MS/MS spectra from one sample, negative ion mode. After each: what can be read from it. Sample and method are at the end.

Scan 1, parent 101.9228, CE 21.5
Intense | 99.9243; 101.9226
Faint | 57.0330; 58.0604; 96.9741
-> Reads as inorganic or metal-containing ion. Estimated probability 0.65. The spectrum may be mixed. RT 11.1 min.

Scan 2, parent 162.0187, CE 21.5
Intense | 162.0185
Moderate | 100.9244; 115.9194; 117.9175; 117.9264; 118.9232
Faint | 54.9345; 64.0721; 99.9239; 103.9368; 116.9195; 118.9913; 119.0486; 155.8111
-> Reads as inorganic or metal-containing ion. Estimated probability 0.80. The spectrum may be mixed. RT 11.1 min.

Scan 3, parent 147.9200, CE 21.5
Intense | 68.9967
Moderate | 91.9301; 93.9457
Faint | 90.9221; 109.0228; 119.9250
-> Reads as inorganic or metal-containing ion. Estimated probability 0.80. RT 11.1 min.

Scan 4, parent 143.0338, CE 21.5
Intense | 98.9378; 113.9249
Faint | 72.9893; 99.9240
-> Reads as inorganic or metal-containing ion. Estimated probability 0.80. The spectrum may be mixed. RT 11.2 min.

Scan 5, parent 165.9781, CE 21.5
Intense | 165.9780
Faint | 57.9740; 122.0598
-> Reads as inorganic or metal-containing ion. A better scan would help confirm this. Estimated probability 0.78. RT 11.1 min.

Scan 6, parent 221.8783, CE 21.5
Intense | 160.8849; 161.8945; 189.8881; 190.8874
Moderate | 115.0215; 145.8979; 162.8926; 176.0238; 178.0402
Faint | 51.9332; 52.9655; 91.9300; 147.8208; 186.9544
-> Reads as inorganic or metal-containing ion. Estimated probability 0.80. RT 11.1 min.

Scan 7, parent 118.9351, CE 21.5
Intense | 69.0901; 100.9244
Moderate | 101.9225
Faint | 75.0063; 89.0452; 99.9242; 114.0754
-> Reads as inorganic or metal-containing ion. Estimated probability 0.80. The spectrum may be mixed. RT 11.1 min.

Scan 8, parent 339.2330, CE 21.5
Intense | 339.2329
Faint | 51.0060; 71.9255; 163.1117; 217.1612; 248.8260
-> Ion formula probably C23H31O2-. RT 11.1 min.

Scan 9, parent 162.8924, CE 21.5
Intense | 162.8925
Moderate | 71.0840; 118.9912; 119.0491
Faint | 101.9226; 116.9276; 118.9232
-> Reads as inorganic or metal-containing ion. A better scan would help confirm this. Estimated probability 0.78. RT 11.1 min.

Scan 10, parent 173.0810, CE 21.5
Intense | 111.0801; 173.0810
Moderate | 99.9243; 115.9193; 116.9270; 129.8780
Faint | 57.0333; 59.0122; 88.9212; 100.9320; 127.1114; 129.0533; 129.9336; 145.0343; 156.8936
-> Reads as inorganic or metal-containing ion. A better scan would help confirm this. Estimated probability 0.78. RT 11.1 min.

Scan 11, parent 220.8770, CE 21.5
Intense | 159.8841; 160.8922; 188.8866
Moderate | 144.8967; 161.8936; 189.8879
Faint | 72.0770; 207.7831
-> Reads as inorganic or metal-containing ion. Estimated probability 0.80. RT 11.1 min.

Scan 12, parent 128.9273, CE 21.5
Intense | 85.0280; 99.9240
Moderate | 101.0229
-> Reads as inorganic or metal-containing ion. A better scan would help confirm this. Estimated probability 0.78. The spectrum may be mixed. RT 11.1 min.

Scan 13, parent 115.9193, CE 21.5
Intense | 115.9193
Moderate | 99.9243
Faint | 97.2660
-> Reads as inorganic or metal-containing ion. A better scan would help confirm this. Estimated probability 0.78. RT 11.1 min.

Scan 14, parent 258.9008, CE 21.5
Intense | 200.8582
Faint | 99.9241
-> Reads as inorganic or metal-containing ion. A better scan would help confirm this. Estimated probability 0.78. RT 11.1 min.

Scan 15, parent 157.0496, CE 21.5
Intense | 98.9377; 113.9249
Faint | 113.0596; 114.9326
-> Reads as inorganic or metal-containing ion. Estimated probability 0.80. The spectrum may be mixed. RT 11.1 min.

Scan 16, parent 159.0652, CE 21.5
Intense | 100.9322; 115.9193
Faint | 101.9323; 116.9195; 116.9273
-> Reads as inorganic or metal-containing ion. Estimated probability 0.80. The spectrum may be mixed. RT 11.1 min.

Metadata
Source: Solanum lycopersicum
Acquired on: Thermo Q Exactive Plus Orbitrap
This injection: strain: Moneymaker; treatment: hypoxia (48 h waterlogging); extract: isopropanol/chloroform/methanol lipid extraction; method: C30 reversed phase, negative mode; material: roots; chromatography: Reversed phase; Thermo Accucore C30 (150 x 2.1mm,2.6um)
Dataset: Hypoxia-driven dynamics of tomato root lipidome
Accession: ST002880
